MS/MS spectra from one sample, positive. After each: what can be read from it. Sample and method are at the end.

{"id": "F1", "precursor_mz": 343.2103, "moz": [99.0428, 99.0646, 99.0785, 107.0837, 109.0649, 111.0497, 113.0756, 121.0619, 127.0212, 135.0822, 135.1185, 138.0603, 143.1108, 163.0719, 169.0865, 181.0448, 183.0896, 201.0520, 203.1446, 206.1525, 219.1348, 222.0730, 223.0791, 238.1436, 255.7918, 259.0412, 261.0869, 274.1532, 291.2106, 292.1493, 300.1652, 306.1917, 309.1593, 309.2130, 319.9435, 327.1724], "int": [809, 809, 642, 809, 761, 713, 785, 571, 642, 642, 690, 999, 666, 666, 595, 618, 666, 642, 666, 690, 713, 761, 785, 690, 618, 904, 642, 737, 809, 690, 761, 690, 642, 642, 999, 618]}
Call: Ion formula probably C18H31O6+. The call may need more than this one scan. Some main peaks are unassigned, so the spectrum may be mixed. RT = 218 s

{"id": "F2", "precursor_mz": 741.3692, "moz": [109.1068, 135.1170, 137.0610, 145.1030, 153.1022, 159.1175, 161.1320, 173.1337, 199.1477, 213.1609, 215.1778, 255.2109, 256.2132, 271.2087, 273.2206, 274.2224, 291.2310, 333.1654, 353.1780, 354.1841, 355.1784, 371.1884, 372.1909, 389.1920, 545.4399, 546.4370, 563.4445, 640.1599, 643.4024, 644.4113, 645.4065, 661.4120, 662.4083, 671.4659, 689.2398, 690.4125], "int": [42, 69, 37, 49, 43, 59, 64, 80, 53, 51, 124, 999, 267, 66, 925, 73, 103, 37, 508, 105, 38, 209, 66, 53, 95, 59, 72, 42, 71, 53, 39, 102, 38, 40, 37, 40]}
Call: Ion formula probably C38H61O10S2+. This ion alone may not settle the call. RT = 252 s.
Assigned peaks: 135.1170 C10H15+; 159.1175 C12H15+; 161.1320 C12H17+; 173.1337 C13H17+; 199.1477 C15H19+; 215.1778 C16H23+; 255.2109 C19H27+; 273.2206 C19H29O+; 291.2310 C19H31O2+; 545.4399 C35H61O2S+; 643.4024 C38H59O6S+ loss of H2O4S; 661.4120 C38H61O7S+ loss of SO3

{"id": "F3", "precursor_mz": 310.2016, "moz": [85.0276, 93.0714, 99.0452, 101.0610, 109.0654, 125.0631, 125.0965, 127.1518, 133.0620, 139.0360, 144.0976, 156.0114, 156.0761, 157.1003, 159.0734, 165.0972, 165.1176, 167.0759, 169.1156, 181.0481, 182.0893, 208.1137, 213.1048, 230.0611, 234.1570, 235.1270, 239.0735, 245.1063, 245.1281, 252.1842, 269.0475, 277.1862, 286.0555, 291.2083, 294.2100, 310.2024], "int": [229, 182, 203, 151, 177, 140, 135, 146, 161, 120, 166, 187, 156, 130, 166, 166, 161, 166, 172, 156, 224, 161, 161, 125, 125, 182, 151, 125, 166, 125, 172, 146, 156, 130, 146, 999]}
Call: Ion formula probably C17H28NO4+. Some main peaks are unassigned, so the spectrum may be mixed. RT = 209 s

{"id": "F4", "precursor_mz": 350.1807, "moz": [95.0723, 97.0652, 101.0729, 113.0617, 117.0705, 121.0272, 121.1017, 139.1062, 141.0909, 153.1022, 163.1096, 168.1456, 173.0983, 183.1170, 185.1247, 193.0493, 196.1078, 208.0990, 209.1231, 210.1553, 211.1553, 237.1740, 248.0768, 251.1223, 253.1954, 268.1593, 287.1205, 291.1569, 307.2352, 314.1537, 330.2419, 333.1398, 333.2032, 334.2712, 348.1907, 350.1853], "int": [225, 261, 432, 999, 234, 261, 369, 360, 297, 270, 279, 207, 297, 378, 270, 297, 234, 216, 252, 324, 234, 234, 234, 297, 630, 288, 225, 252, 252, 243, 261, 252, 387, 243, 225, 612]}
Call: Low-mass fragments fit 113.0617 C6H9O2+, 101.0729 C4H9N2O+. No formula scored well. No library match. RT = 233 s

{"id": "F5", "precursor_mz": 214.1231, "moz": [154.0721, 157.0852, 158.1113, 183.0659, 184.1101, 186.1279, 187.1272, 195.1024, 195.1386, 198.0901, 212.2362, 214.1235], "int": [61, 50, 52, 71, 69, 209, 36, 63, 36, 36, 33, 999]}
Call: Ion formula probably C14H16NO+. RT = 238 s.
Possible structures for C14H15NO [M+H]+ (probability): 5,7,9-trimethyl-1,3-dihydrofuro[3,4-b]quinoline, Cc1cc(C)c2nc3c(c(C)c2c1)COC3: 0.11; other: 0.89
Assigned peaks: 184.1101 C13H14N+ loss of CH2O; 186.1279 C13H16N+ loss of CO; 198.0901 C13H12NO+ loss of CH4; 214.1235 C14H16NO+ (precursor)

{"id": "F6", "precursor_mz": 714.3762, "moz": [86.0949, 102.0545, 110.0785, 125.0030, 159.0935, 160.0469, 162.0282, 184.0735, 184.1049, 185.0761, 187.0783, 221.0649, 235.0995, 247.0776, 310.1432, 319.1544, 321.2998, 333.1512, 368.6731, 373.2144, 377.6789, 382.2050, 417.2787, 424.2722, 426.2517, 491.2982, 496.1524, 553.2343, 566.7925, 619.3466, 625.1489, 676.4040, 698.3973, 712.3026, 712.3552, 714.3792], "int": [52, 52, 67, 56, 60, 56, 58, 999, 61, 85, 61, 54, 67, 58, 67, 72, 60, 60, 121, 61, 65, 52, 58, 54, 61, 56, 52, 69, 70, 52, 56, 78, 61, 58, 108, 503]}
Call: Low-mass fragments fit 102.0545 C4H8NO2+, 86.0949 C5H12N+. No formula scored well. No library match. RT = 230 s

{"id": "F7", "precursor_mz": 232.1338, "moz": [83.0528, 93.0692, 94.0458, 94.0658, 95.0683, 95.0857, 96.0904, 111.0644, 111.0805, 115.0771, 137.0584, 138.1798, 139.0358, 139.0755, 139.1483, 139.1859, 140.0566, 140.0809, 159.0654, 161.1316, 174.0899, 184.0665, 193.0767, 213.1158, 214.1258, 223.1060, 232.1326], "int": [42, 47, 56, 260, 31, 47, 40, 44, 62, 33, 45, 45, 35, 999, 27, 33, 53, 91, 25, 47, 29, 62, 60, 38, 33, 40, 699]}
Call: C14H18NO2+; most likely C14H17NO2 as [M+H]+. No structure assigned. Class: Benzene and substituted derivatives. RT = 239 s.
Possible structures for C14H17NO2 [M+H]+ (probability): 6-ethyl-N-phenyl-3,4-dihydro-2H-pyran-5-carboxamide, CCC1=C(C(=O)Nc2ccccc2)CCCO1: 0.13; O=C(CC1CCCCC1=O)Nc1ccccc1 (in silico): 0.10; other: 0.77
Assigned peaks: 93.0692 C7H9+; 94.0658 C6H8N+; 95.0857 C7H11+; 111.0805 C7H11O+; 137.0584 C8H9O2+ loss of C6H9N; 139.0755 C8H11O2+ loss of C6H7N; 161.1316 C12H17+ loss of C2HNO2; 232.1326 C14H18NO2+ (precursor)

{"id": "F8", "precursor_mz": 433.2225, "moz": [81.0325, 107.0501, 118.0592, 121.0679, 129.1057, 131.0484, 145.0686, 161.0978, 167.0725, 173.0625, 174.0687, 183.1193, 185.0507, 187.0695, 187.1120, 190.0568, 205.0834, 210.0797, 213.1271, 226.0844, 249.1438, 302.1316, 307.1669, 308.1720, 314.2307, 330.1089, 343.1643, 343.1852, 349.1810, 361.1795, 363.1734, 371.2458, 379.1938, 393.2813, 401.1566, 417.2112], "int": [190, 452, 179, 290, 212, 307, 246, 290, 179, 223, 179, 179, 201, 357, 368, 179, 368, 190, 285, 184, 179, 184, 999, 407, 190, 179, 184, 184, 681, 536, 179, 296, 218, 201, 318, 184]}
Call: Ion formula probably C24H33O7+. This scan alone may not settle the call. RT = 218 s

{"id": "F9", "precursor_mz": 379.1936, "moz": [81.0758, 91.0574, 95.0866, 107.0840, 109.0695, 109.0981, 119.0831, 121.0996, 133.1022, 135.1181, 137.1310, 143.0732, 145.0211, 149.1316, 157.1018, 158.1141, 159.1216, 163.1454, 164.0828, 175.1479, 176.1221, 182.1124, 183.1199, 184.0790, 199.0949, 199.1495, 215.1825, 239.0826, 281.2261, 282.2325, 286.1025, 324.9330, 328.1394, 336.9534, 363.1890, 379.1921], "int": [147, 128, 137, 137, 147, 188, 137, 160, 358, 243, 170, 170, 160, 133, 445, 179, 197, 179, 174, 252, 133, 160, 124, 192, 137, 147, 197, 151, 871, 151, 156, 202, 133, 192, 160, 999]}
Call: Low-mass fragments fit 135.1181 C10H15+, 95.0866 C7H11+. No formula scored well. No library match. RT = 227 s

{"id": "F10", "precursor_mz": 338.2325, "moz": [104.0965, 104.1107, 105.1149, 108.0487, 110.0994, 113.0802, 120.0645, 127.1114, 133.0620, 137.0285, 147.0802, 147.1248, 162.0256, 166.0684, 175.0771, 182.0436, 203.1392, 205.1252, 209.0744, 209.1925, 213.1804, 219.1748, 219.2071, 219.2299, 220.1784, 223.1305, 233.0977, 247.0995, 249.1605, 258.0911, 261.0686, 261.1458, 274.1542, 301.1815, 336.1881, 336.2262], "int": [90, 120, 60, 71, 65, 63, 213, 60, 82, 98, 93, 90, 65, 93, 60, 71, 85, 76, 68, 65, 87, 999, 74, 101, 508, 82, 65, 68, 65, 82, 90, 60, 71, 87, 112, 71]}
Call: C19H32NO4+; most likely C19H31NO4 as [M+H]+. No structure assigned. RT = 229 s.
Assigned peaks: 120.0645 C4H10NO3+; 127.1114 C8H15O+; 147.0802 C10H11O+; 175.0771 C11H11O2+; 182.0436 C8H8NO4+; 209.1925 C14H25O+; 219.1748 C15H23O+; 223.1305 C13H19O3+; 261.1458 C16H21O3+ loss of C3H11NO

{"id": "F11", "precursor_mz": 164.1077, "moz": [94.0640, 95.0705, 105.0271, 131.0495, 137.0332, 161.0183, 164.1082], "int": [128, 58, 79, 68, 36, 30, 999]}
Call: Ion formula probably C10H14NO+. This scan alone may not settle the call. RT = 210 s

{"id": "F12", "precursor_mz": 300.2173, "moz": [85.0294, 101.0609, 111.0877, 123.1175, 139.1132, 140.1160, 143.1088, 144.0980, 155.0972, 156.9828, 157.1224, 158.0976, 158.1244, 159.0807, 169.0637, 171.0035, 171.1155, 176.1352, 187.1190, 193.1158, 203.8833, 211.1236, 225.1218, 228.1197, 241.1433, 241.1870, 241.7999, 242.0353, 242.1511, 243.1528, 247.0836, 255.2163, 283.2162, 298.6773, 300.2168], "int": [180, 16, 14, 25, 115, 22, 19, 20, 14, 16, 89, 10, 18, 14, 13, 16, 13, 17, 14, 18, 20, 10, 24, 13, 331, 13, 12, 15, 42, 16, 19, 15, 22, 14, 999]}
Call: Ion formula probably C16H30NO4+. Class: Fatty Acyls. RT = 225 s.
Assigned peaks: 85.0294 C4H5O2+; 101.0609 C5H9O2+; 123.1175 C9H15+; 139.1132 C9H15O+; 157.1224 C9H17O2+; 159.0807 C11H11O+; 241.1433 C13H21O4+ loss of C3H9N; 300.2168 C16H30NO4+ (precursor)

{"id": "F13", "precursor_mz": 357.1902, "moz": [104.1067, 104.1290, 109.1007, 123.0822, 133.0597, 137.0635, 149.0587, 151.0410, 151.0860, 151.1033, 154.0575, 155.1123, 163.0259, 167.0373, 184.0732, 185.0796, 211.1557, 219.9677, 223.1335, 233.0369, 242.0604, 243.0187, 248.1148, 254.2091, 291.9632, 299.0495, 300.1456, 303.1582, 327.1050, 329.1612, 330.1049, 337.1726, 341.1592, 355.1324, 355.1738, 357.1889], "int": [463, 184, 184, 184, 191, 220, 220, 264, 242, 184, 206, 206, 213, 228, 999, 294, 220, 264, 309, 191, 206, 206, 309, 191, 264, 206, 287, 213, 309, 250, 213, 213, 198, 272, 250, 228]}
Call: Mass differences fit C2H4 to 329.1612, 3 H2O to 303.1582. Low-mass fragments fit 123.0822 C8H11O+, 104.1067 C5H14NO+. Possible markers: 104.1067 (choline). No formula scored well. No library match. RT = 211 s

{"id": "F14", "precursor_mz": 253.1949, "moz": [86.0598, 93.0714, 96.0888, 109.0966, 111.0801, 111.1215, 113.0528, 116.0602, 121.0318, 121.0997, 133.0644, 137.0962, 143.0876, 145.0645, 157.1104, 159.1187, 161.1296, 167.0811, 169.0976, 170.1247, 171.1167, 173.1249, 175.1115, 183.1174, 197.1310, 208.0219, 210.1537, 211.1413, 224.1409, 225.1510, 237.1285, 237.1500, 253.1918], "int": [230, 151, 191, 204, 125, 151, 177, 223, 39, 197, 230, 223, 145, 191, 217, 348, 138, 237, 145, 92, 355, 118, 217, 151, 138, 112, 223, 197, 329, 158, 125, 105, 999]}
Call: Mass differences fit C4H8 to 197.1310. Low-mass fragments fit 93.0714 C7H9+. No formula scored well. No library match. RT = 234 s

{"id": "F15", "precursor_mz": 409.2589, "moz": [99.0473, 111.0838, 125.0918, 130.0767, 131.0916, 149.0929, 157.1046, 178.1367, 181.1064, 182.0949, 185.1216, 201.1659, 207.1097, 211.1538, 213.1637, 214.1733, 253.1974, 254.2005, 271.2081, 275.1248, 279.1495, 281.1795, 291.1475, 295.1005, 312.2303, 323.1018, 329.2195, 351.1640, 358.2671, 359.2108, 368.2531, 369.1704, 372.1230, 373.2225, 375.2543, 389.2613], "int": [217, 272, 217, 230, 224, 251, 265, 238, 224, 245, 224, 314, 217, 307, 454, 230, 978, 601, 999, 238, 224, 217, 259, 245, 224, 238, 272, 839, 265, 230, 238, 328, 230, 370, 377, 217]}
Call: Ion formula probably C23H37O6+. Some main peaks are unassigned, so the spectrum may be mixed. RT = 235 s

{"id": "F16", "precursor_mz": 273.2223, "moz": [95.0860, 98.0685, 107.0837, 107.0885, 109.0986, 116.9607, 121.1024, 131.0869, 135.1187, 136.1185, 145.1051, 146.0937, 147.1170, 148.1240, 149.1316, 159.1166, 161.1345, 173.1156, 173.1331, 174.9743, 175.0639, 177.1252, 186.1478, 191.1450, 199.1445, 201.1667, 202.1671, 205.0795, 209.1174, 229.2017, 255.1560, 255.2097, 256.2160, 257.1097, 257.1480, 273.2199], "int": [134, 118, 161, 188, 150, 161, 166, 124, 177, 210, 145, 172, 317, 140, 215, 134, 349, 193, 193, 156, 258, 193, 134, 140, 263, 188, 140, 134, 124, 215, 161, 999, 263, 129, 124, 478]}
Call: Ion formula C19H29O+; adduct and structure open. Some main peaks are unassigned, so the spectrum may be mixed. RT = 226 s

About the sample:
Organism: Homo sapiens
Mass spectrometer: maXis
Study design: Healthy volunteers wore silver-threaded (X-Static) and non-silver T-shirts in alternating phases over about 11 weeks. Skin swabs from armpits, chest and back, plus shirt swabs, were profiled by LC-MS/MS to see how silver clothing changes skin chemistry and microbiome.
Material: skin swab, armpit
Clinical group: healthy
Time: Week 10
Method: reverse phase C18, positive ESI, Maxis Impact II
Study: Lululemon clothes study
Tags: clothes, beauty
Repository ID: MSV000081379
